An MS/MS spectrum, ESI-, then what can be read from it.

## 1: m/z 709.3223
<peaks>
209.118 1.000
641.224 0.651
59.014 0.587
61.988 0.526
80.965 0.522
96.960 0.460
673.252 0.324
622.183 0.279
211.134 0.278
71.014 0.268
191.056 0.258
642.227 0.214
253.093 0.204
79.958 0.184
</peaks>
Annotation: Small ions: 71.014 C3H3O2-, 59.014 C2H3O2-. No confident formula. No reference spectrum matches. Energy setting: 27.5.

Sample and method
Source given for the study: Juncus setchuensis
Mass spectrometer: Q Exactive
Dataset: Reference metabolome of Juncus setchuensis, several tissues, redundant spectra removed
